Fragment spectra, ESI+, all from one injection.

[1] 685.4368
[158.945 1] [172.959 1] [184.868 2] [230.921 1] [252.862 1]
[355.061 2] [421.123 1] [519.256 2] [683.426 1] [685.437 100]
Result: Composition C42H63NaO4P+; not identified further. Another ion of the same compound would help confirm this. Elutes at 414 s.

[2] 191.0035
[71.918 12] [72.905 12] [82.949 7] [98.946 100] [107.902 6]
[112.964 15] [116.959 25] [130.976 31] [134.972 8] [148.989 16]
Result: Reads as inorganic or metal-containing ion. Elutes at 576 s.

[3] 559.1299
[104.968 5] [214.951 7] [223.049 4] [299.047 4] [301.198 7]
[357.059 4] [C22H13O3S+] [519.252 3] [559.131 100] [C26H25ClN6NaO3S+ precursor]
Result: Best ion formula, uncertain: C26H25ClN6NaO3S+. This scan alone may not settle the call. Elutes at 371 s.
Structure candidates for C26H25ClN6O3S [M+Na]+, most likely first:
  N#CCCN(C1CCCC1)S(=O)(=O)c1ccc(Nc2ncc3c(n2)-c2ccc(Cl)cc2NC(=O)C3)cc1, p=0.08
  [C-]#[N+]CCN(C1CCCC1)S(=O)(=O)c1ccc(Nc2ncc3c(n2)-c2ccc(Cl)cc2NC(=O)C3)cc1, p=0.03
  none of these, p=0.89

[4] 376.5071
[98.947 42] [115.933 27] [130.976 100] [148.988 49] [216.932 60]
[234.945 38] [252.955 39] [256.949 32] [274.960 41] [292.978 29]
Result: Reads as inorganic or metal-containing ion. Elutes at 578 s.

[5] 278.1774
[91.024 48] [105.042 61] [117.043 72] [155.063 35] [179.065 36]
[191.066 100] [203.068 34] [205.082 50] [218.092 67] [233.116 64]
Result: Not annotated. Elutes at 230 s.

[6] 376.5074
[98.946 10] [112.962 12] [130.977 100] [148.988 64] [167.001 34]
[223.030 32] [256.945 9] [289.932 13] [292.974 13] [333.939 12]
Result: Reads as inorganic or metal-containing ion. Elutes at 232 s.

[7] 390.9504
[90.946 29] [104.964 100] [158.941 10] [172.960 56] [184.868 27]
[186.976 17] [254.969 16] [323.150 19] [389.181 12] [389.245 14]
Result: Reads as inorganic or metal-containing ion. Elutes at 460 s.

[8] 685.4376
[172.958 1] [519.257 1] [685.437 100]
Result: Composition C42H63NaO4P+; not identified further. Another ion of the same compound would help confirm this. Elutes at 477 s.

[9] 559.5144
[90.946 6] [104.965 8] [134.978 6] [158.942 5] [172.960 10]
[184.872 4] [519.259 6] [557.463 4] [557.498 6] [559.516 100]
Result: Reads as inorganic or metal-containing ion. Elutes at 458 s.

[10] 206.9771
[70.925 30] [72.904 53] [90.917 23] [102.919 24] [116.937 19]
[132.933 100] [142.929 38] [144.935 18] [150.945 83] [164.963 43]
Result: Reads as inorganic or metal-containing ion. Elutes at 575 s.

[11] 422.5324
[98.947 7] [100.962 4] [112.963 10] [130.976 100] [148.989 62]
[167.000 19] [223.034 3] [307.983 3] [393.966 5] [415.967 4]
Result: Reads as inorganic or metal-containing ion. Elutes at 235 s.

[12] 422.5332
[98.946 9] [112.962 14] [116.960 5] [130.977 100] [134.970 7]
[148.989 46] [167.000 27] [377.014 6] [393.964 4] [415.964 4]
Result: Reads as inorganic or metal-containing ion. Elutes at 265 s.

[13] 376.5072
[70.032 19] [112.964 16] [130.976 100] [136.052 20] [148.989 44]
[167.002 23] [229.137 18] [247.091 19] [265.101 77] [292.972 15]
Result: Reads as inorganic or metal-containing ion. This scan alone may not settle the call. Elutes at 190 s.

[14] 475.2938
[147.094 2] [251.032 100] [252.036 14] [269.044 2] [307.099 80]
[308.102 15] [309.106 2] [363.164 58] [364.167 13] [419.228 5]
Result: Best ion formula, uncertain: C26H35N8O+. Another ion of the same compound would help confirm this. Some main peaks are unassigned, so the spectrum may be mixed. Elutes at 339 s.

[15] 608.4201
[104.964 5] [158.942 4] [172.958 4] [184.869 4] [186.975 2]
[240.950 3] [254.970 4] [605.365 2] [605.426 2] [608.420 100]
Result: Best ion formula, uncertain: C31H64NO6P2+. This scan alone may not settle the call. Elutes at 476 s.

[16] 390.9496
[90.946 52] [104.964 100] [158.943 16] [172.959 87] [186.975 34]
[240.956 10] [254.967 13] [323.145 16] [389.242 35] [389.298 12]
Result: Reads as inorganic or metal-containing ion. Elutes at 546 s.

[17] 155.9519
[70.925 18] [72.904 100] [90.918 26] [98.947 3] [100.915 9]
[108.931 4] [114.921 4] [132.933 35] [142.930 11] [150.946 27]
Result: Reads as inorganic or metal-containing ion. Elutes at 571 s.

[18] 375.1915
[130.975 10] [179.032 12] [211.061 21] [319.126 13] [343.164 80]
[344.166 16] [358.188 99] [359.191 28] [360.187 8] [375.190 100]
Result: Best ion formula, uncertain: C20H27N2O5+. Another ion of the same compound would help confirm this. Elutes at 276 s.

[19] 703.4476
[172.958 8] [383.132 7] [439.201 23] [C24H33NaO4P+] [495.263 100] [C28H41NaO4P+] [496.262 12]
[551.328 80] [C34H48O4P+] [552.331 10] [607.389 93] [608.391 9] [663.455 61] [C42H64O4P+ loss of HNaO]
Result: Best ion formula, uncertain: C42H65NaO5P+. Elutes at 505 s.

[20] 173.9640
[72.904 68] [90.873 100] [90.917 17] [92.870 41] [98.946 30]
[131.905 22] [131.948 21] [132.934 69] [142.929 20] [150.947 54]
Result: Reads as inorganic or metal-containing ion. Elutes at 574 s.

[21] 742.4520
[155.059 51] [183.130 78] [211.127 100] [231.154 34] [324.218 41]
[441.301 90] [484.290 28] [C25H42NO8+] [512.284 35] [C22H38N7O7+] [625.371 29] [C33H49N6O6+] [742.453 35] [C38H60N7O8+ precursor]
Result: Best ion formula, uncertain: C38H60N7O8+. The call may need more than this one scan. Elutes at 212 s.
Structure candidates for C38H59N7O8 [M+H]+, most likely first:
  CCC(C)C(NC(=O)C(NC(=O)C1CCCN1C(=O)C(Cc1ccccc1)NC(=O)C1CCCN1C(=O)CN)C(C)CC)C(=O)NC(C(=O)O)C(C)C, p=0.11
  CCC(C)C(NC(=O)C1CCCN1C(=O)C(Cc1ccccc1)NC(=O)C1CCCN1C(=O)CN)C(=O)NC(CC(C)C)C(=O)NC(C(=O)O)C(C)C, p=0.06
  none of these, p=0.83

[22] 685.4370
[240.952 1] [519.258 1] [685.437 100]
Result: Composition C42H63NaO4P+; not identified further. Another ion of the same compound would help confirm this. Elutes at 478 s.

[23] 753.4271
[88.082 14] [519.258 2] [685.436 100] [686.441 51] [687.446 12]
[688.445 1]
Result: Candidate ion formulas, none certain: C40H67O9P2+, score 0.12. Elutes at 497 s.

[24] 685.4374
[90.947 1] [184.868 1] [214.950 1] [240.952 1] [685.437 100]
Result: Best ion formula, uncertain: C37H67O7P2+. This scan alone may not settle the call. Elutes at 441 s.

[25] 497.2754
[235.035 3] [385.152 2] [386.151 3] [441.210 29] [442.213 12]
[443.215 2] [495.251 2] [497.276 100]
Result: Best ion formula, uncertain: C26H34N8NaO+. This scan alone may not settle the call. Elutes at 338 s.

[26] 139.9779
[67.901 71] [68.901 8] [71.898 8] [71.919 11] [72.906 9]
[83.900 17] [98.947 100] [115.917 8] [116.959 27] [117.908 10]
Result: Reads as inorganic or metal-containing ion. Elutes at 578 s.

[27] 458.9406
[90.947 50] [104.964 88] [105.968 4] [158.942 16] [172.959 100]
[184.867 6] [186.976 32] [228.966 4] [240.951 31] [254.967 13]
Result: Reads as inorganic or metal-containing ion. Elutes at 562 s.

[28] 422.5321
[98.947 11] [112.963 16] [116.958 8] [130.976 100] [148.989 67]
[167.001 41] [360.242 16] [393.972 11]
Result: Reads as inorganic or metal-containing ion. Elutes at 302 s.

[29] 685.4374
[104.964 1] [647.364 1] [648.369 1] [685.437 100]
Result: Composition C42H63NaO4P+; not identified further. Another ion of the same compound would help confirm this. Elutes at 472 s.

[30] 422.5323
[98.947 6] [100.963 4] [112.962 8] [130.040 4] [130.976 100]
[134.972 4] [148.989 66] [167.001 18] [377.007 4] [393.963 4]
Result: Reads as inorganic or metal-containing ion. Elutes at 189 s.

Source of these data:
Species named by the depositors: Skin microbe isolates
Acquired on: impact HD
Material: culture extract of skin isolate
Extract: SPE HLB, 100% MeOH elution
Setting: human skin isolate
Medium: TSB
Data set: Human Skin Microbiome Isolates
Repository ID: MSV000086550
